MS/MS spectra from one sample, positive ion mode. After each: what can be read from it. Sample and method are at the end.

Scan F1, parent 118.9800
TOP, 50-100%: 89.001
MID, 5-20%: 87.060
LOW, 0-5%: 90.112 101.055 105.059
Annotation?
Reads as inorganic or metal-containing ion. A better scan would help confirm this. tR 619 s.

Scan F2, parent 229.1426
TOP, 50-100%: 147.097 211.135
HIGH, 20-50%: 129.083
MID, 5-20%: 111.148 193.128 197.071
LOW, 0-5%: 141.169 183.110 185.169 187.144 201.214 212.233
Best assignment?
Ion formula probably C12H21O4+. A better scan would help confirm this. tR 619 s.

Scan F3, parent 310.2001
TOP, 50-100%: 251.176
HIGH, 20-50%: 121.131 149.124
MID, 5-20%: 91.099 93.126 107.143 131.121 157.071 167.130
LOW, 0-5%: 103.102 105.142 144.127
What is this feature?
Ion formula probably C15H29NNaO4+. Another ion of the same compound would help confirm this. Much of the strong signal is not assigned to this ion. tR 619 s.

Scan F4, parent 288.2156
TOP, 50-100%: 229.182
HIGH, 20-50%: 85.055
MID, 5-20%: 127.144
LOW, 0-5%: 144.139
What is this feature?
Ion formula probably C15H30NO4+. A better scan would help confirm this. tR 619 s.
Fragment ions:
  229.182 = C13H25O3+ loss of C2H5NO

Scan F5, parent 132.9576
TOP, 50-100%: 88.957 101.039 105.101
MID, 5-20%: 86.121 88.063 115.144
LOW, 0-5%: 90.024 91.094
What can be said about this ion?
Reads as inorganic or metal-containing ion. A better scan would help confirm this. tR 620 s.

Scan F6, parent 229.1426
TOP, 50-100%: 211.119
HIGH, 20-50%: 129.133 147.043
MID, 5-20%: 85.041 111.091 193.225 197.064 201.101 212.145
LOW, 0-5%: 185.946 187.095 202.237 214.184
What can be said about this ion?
Ion formula probably C12H21O4+. A better scan would help confirm this. Much of the strong signal is not assigned to this ion. tR 620 s.

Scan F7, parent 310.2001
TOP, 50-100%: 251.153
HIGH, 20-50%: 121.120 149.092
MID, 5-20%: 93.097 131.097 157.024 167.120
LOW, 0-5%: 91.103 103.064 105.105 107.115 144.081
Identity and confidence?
Ion formula probably C15H29NNaO4+. Another ion of the same compound would help confirm this. Much of the strong signal is not assigned to this ion. tR 620 s.

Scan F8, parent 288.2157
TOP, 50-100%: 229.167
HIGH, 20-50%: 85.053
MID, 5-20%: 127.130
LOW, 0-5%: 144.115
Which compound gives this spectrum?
Ion formula probably C15H30NO4+. A better scan would help confirm this. tR 620 s.

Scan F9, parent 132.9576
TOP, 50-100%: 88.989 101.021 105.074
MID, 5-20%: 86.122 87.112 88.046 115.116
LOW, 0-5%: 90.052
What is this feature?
Reads as inorganic or metal-containing ion. A better scan would help confirm this. tR 621 s.

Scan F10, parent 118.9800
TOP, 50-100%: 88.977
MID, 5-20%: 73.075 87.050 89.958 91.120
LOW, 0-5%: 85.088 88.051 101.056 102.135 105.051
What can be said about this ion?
Reads as inorganic or metal-containing ion. A better scan would help confirm this. tR 621 s.

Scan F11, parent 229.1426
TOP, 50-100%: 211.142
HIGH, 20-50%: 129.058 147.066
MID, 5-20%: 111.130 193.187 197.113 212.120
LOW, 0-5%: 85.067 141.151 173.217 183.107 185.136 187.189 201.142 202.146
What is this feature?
Ion formula probably C12H21O4+. A better scan would help confirm this. Much of the strong signal is not assigned to this ion. tR 621 s.

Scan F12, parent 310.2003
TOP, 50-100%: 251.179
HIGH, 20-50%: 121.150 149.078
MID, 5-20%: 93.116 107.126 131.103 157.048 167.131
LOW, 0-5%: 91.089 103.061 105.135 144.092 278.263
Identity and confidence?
Ion formula probably C15H29NNaO4+. Another ion of the same compound would help confirm this. Much of the strong signal is not assigned to this ion. tR 621 s.

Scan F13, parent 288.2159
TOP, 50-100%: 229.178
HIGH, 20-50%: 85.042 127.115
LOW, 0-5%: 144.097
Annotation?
Ion formula probably C15H30NO4+. A better scan would help confirm this. tR 621 s.
Fragment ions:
  229.178 = C13H25O3+ loss of C2H5NO

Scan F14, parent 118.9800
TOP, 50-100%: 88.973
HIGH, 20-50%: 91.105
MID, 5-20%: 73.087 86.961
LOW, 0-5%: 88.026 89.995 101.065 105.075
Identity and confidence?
Reads as inorganic or metal-containing ion. tR 622 s.

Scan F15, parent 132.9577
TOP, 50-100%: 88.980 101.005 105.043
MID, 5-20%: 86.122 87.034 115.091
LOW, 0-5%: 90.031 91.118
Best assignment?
Reads as inorganic or metal-containing ion. A better scan would help confirm this. tR 622 s.

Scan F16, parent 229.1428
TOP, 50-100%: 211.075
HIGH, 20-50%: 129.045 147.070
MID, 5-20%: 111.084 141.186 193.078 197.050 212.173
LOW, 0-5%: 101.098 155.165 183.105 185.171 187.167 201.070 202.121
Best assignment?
Ion formula probably C12H21O4+. A better scan would help confirm this. Much of the strong signal is not assigned to this ion. tR 622 s.

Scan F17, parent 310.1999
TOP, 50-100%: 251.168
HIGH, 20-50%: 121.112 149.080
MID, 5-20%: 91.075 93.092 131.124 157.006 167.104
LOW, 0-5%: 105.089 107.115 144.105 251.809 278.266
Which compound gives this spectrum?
Ion formula probably C15H29NNaO4+. Another ion of the same compound would help confirm this. Much of the strong signal is not assigned to this ion. tR 622 s.

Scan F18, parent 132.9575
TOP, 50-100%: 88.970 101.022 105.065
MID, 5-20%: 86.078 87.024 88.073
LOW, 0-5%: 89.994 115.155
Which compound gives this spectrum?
Reads as inorganic or metal-containing ion. A better scan would help confirm this. tR 622 s.

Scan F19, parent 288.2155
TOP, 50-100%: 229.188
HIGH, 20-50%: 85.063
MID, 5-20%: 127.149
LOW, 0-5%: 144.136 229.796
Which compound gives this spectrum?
Ion formula probably C15H30NO4+. A better scan would help confirm this. Much of the strong signal is not assigned to this ion. tR 623 s.

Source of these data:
Organism or sample type: Homo sapiens
Acquired on: LTQ Orbitrap Velos (Thermo Scientific)
Material: maternal plasma
Title: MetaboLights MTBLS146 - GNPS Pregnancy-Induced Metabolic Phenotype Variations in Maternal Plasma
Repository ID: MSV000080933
